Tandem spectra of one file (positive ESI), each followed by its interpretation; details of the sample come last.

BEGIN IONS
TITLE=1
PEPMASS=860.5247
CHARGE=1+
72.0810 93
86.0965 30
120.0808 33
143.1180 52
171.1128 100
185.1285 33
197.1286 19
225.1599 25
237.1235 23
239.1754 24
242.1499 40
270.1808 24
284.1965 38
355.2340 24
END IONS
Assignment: Small ions: 171.1128 C8H15N2O2+, 143.1180 C7H15N2O+, 120.0808 C8H10N+, 86.0965 C5H12N+, 72.0810 C4H10N+. Commonly read as 120.0808 (phenylalanine immonium), 86.0965 (leucine or isoleucine immonium), though other structures fit. RT 269 s.

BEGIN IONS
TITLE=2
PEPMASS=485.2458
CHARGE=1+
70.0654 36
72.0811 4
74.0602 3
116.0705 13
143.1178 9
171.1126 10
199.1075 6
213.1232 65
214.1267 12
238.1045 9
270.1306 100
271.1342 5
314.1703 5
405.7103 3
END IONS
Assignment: Small ions: 143.1178 C7H15N2O+, 116.0705 C5H10NO2+, 70.0654 C4H8N+. Commonly read as 70.0654 (proline immonium), though other structures fit. RT 94 s.

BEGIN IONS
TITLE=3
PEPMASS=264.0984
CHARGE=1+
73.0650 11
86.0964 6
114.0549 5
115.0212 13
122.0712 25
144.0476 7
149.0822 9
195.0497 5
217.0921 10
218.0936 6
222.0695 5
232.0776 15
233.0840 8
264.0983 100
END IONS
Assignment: Losses from the precursor: CH2O2 to 218.0936. Small ions: 122.0712 C6H8N3+, 114.0549 C5H8NO2+, 86.0964 C5H12N+, 73.0650 C4H9O+. Commonly read as 86.0964 (leucine or isoleucine immonium), though other structures fit. RT 34 s.

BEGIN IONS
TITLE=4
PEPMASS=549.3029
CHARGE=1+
72.0810 35 C4H10N+
87.0441 29 C4H7O2+
89.0597 24
120.0807 100 C8H10N+
143.1178 74 C7H15N2O+
161.0920 38 C6H13N2O3+
171.1127 97 C8H15N2O2+
191.1177 87 C11H15N2O+
197.1283 17 C10H17N2O2+
219.1127 83 C12H15N2O2+
242.1497 57 C11H20N3O3+
290.1493 24 C15H20N3O3+
308.1595 18 C15H22N3O4+
361.2240 14 C19H29N4O3+
END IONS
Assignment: Best ion formula, uncertain: C26H41N6O7+. Estimated probability 0.83. RT 193 s.
Ranked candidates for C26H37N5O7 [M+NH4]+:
  COCC(=O)N1CC2CNC(=O)C(C(C)C)NC(=O)CN(C)C(=O)C(Cc3ccccc3)NC(=O)C(C1)O2 0.07
  CC(O)C(=O)N1CC2CNC(=O)C(C(C)C)NC(=O)CN(C)C(=O)C(Cc3ccccc3)NC(=O)C(C1)O2 0.05
  other 0.88

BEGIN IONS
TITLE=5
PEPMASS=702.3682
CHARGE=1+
70.0654 59 C4H8N+
72.0810 37 C4H10N+
159.1128 45 C7H15N2O2+
171.1129 6 C8H15N2O2+
187.1076 39 C8H15N2O3+
199.1076 32 C9H15N2O3+
201.0868 21 C8H13N2O4+
201.1232 18 C9H17N2O3+
219.0975 6 C8H15N2O5+
227.1027 38 C10H15N2O4+
286.1756 14 C13H24N3O4+
316.1499 100 C13H22N3O6+
387.2238 10
417.1973 13
END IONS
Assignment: Best ion formula, uncertain: C30H52N7O12+. Estimated probability 0.63. RT 140 s.

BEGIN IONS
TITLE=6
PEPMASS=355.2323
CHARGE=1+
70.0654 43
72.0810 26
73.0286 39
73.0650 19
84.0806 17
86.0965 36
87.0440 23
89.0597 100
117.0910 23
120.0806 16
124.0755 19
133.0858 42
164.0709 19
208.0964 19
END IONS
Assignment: Small ions: 120.0806 C8H10N+, 117.0910 C6H13O2+, 89.0597 C4H9O2+, 87.0440 C4H7O2+, 86.0965 C5H12N+, 84.0806 C5H10N+, 73.0650 C4H9O+, 73.0286 C3H5O2+, 72.0810 C4H10N+, 70.0654 C4H8N+. Commonly read as 120.0806 (phenylalanine immonium), 89.0597 (polyethylene glycol unit), 86.0965 (leucine or isoleucine immonium), though other structures fit. RT 176 s.

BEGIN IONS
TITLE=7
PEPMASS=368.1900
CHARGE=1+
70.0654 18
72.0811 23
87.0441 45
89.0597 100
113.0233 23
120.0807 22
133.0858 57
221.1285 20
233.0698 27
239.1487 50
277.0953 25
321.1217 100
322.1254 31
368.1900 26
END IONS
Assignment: Losses from the precursor: C5H7NO3 to 239.1487. Small ions: 120.0807 C8H10N+, 113.0233 C5H5O3+, 89.0597 C4H9O2+, 87.0441 C4H7O2+, 72.0811 C4H10N+, 70.0654 C4H8N+. Commonly read as 120.0807 (phenylalanine immonium), 89.0597 (polyethylene glycol unit), 70.0654 (proline immonium), though other structures fit. RT 63 s.

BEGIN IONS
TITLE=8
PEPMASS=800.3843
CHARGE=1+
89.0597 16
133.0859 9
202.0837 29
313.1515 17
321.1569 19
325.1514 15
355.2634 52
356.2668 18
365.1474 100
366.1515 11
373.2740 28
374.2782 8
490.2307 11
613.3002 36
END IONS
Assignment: Small ions: 89.0597 C4H9O2+. Commonly read as 89.0597 (polyethylene glycol unit), though other structures fit. RT 273 s.

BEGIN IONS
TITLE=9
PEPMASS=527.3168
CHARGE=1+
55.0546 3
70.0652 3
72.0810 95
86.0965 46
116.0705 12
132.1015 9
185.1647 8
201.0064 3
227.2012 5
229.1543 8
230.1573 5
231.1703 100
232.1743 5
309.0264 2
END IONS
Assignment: Small ions: 116.0705 C5H10NO2+, 86.0965 C5H12N+, 72.0810 C4H10N+. Commonly read as 86.0965 (leucine or isoleucine immonium), though other structures fit. Ranked ion formulas (unconfirmed): C23H47N2O11+ 0.29. RT 62 s.

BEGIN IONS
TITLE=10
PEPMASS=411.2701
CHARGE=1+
55.0547 3
72.0810 100 C4H10N+
86.0964 6 C5H12N+
116.0704 2
118.0861 6 C5H12NO2+
120.0806 3
132.1018 8 C6H14NO2+
157.1336 3
166.0861 2
171.1491 5 C9H19N2O+
203.1390 12 C9H19N2O3+
217.1547 76 C10H21N2O3+
218.1581 4
247.0483 3
END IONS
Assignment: [2M+H]+ of C9H19NO4; a weak lead is Dexpanthenol, CC(C)(CO)C(O)C(=O)NCCCO or something close to it. This ion alone may not settle the call. Estimated probability 0.52. RT 29 s.

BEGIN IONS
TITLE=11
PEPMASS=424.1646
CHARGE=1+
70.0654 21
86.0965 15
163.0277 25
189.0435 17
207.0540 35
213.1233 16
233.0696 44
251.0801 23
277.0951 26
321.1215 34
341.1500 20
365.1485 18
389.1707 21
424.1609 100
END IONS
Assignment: Small ions: 86.0965 C5H12N+, 70.0654 C4H8N+. Commonly read as 86.0965 (leucine or isoleucine immonium), 70.0654 (proline immonium), though other structures fit. RT 141 s.

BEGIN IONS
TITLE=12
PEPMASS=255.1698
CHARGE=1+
72.0810 5 C4H10N+
86.0965 5 C5H12N+
89.0597 9
123.0917 6 C7H11N2+
133.0859 5
138.0913 12 C8H12NO+
141.1022 7 C7H13N2O+
181.0151 18
199.0256 11
209.1284 10 C11H17N2O2+ (loss of C2H6O)
227.0207 6
232.9282 6
239.1487 5
255.1702 100 precursor
END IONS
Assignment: Best ion formula, uncertain: C13H23N2O3+. This scan alone may not settle the call. Estimated probability 0.73. RT 137 s.

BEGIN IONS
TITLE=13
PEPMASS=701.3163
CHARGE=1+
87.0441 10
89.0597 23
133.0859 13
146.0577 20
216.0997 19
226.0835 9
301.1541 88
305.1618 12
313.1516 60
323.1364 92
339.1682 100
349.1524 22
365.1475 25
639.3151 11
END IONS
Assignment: Small ions: 89.0597 C4H9O2+, 87.0441 C4H7O2+. Commonly read as 89.0597 (polyethylene glycol unit), though other structures fit. RT 258 s.

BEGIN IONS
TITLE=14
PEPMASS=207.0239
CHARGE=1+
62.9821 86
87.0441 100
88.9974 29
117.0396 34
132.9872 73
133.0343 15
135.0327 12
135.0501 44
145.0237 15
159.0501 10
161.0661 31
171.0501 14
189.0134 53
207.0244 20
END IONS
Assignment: Losses from the precursor: H2O to 189.0134. RT 18 s.

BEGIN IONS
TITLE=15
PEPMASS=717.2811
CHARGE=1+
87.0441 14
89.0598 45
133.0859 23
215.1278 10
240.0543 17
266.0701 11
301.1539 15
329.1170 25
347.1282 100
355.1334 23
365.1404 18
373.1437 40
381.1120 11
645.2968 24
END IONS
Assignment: Small ions: 89.0598 C4H9O2+, 87.0441 C4H7O2+. Commonly read as 89.0598 (polyethylene glycol unit), though other structures fit. RT 254 s.

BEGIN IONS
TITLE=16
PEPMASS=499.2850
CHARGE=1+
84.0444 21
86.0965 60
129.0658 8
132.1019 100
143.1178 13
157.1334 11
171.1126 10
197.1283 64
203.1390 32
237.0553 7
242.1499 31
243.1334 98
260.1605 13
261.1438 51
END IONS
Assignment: Small ions: 157.1334 C8H17N2O+, 143.1178 C7H15N2O+, 132.1019 C6H14NO2+, 129.0658 C5H9N2O2+, 86.0965 C5H12N+, 84.0444 C4H6NO+. Commonly read as 86.0965 (leucine or isoleucine immonium), 84.0444 (glutamate or glutamine fragment), though other structures fit. RT 37 s.

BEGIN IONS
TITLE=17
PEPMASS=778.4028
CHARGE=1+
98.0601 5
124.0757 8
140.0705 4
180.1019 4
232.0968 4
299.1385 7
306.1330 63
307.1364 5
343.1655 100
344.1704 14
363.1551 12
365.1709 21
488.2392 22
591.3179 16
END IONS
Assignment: Small ions: 124.0757 C7H10NO+, 98.0601 C5H8NO+. RT 271 s.

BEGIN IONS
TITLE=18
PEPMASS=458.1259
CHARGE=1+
70.0654 100 C4H8N+
72.0810 28 C4H10N+
86.0964 48 C5H12N+
116.0704 30 C5H10NO2+
134.0601 57 C8H8NO+
177.0549 38 C10H9O3+
187.1071 31
215.1387 34
277.0681 47 C12H14NaO6+
303.1223 92
336.1054 41 C14H19NNaO7+
337.0891 85 C14H18NaO8+
440.1172 62 C17H23NNaO11+ (loss of H2O)
458.1252 29 precursor
END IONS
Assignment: Ion C17H25NNaO12+, likely [M+Na]+ of C17H25NO12; structure open. This ion alone may not settle the call. Estimated probability 0.80. RT 61 s.

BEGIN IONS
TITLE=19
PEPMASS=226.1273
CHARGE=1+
55.0547 23 C4H7+
57.0703 14 C4H9+
58.9954 79
60.0812 16
69.0702 21 C5H9+
81.0700 32 C6H9+
85.0285 100 C4H5O2+
86.0965 18
86.9900 83
105.0005 51
109.0648 31 C7H9O+
109.1011 33
162.1124 70 C7H16NO3+ (loss of CH2O2 + H2O)
184.9692 40
END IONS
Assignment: Best ion formula, uncertain: C8H20NO6+. The call may need more than this one scan. Estimated probability 0.69. RT 180 s.

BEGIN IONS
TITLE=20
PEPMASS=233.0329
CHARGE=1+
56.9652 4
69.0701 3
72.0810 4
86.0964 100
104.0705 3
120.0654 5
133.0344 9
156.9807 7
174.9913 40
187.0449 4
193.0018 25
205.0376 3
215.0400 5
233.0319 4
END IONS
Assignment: Likely metal adduct ion. Estimated probability 0.55. RT 22 s.

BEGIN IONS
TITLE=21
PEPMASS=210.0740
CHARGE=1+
56.9652 24
59.0495 21 C3H7O+
84.9597 6
87.0441 100 C4H7O2+
89.0597 14 C4H9O2+
103.0753 18 C5H11O2+
110.0839 18
111.0918 28
150.0255 6
162.9912 16
164.1070 11
186.9649 6
201.0066 6
210.0741 26 precursor
END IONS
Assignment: Best ion formula, uncertain: C8H13NNaO4+. This ion alone may not settle the call. Estimated probability 0.72. RT 59 s.

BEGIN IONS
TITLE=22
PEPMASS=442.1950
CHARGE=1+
57.0339 5 C3H5O+
59.0496 41 C3H7O+
81.0700 5 C6H9+
89.0597 7
115.0754 8 C6H11O2+
117.0911 15 C6H13O2+
224.0895 13 C9H15NNaO4+
295.1259 98 C12H20N2NaO5+
296.1292 7
335.2373 7
353.2478 21
371.2585 26
389.2688 15
442.1950 100 precursor
END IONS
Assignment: Ion C21H29N3NaO6+, likely [M+Na]+ of C21H29N3O6; structure open. This ion alone may not settle the call. Estimated probability 0.84. RT 256 s.

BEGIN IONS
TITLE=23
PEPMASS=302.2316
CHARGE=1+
81.0700 4 C6H9+
84.0444 4
85.0284 12 C4H5O2+
87.0441 100 C4H7O2+
121.1013 5 C9H13+
124.0755 6 C7H10NO+
134.0269 3
156.1749 7 C10H22N+
162.1124 8 C7H16NO3+
180.1017 26
230.1431 4
242.2114 24 C14H28NO2+ (loss of C2H4O2)
252.1376 5
302.2318 43 precursor
END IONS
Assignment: Best ion formula, uncertain: C16H32NO4+. This scan alone may not settle the call. Estimated probability 0.61. RT 276 s.

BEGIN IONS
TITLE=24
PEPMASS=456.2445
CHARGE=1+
70.0654 34 C4H8N+
73.0287 40 C3H5O2+
86.0965 64 C5H12N+
87.0441 30 C4H7O2+
89.0597 46 C4H9O2+
103.0389 20 C4H7O3+
115.0501 12 C4H7N2O2+
116.0706 23 C5H10NO2+
133.0858 24
200.1393 100 C9H18N3O2+
228.1343 57 C10H18N3O3+
229.1548 36 C11H21N2O3+
293.1429 42
341.2187 17 C16H29N4O4+
END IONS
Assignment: Best ion formula, uncertain: C20H34N5O7+. The call may need more than this one scan. Estimated probability 0.74. RT 176 s.

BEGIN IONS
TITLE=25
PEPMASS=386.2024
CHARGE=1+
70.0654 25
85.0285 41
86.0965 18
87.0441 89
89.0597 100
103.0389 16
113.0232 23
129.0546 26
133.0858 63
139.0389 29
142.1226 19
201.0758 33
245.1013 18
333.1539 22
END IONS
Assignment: Ranked ion formulas (unconfirmed): C15H32NO10+ 0.81. Assuming C15H32NO10+: assigned ions: 333.1539 C15H25O8+, 201.0758 C9H13O5+, 139.0389 C7H7O3+, 129.0546 C6H9O3+, 113.0232 C5H5O3+, 103.0389 C4H7O3+, 89.0597 C4H9O2+, 87.0441 C4H7O2+, 85.0285 C4H5O2+. RT 58 s.

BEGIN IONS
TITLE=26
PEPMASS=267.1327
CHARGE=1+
72.0810 88 C4H10N+
73.0286 10 C3H5O2+
73.0843 34
87.0441 25 C4H7O2+
89.0597 12 C4H9O2+
120.0807 15 C8H10N+
121.0842 7
133.0860 7
163.0865 35 C9H11N2O+
166.0861 7 C9H12NO2+
167.0900 9
249.1231 100 C13H17N2O3+ (loss of H2O)
250.1260 7
267.1330 42 precursor
END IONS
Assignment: Best ion formula, uncertain: C13H19N2O4+. This scan alone may not settle the call. Estimated probability 0.69. RT 119 s.
Ranked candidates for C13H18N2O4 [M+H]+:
  H-Thr-Phe-OH, CC(O)C(N)C(=O)NC(Cc1ccccc1)C(=O)O 0.28
  other 0.72

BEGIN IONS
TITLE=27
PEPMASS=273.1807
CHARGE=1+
70.0654 9 C4H8N+
72.0811 7 C4H10N+
84.9597 5
86.0965 7 C5H12N+
96.0809 3
113.0232 8 C5H5O3+
114.0914 100 C6H12NO+
115.0945 3
128.9509 4
138.0549 8 C7H8NO2+
187.0576 14
232.9281 11
250.9384 7
273.1807 13 precursor
END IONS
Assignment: Ion C13H25N2O4+, likely [M+H]+ of C13H24N2O4; structure open. Estimated probability 0.82. RT 101 s.

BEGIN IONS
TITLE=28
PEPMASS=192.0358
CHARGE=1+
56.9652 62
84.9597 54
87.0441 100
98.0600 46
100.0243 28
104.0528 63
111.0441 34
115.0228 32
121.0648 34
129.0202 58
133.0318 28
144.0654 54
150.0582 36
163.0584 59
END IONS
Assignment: No confident match or formula. RT 51 s.

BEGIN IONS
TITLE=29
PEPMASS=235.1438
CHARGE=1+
70.0655 7 C4H8N+
86.0966 9 C5H12N+
87.0440 5 C4H7O2+
89.0597 5
103.0389 10
110.0839 5
111.0916 15 C6H11N2+
116.0708 7 C5H10NO2+
119.0731 5 C8H9N+•
120.0808 12 C8H10N+
148.1120 5 C10H14N+ (loss of C3H5NO2)
176.1066 7 C11H14NO+ (loss of C2H5NO)
191.1541 11 C12H19N2+ (loss of CO2)
235.1442 100 precursor
END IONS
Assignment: Best ion formula, uncertain: C13H19N2O2+. Estimated probability 0.59. RT 163 s.

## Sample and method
Source: Homo sapiens
Instrument: Q Exactive
Study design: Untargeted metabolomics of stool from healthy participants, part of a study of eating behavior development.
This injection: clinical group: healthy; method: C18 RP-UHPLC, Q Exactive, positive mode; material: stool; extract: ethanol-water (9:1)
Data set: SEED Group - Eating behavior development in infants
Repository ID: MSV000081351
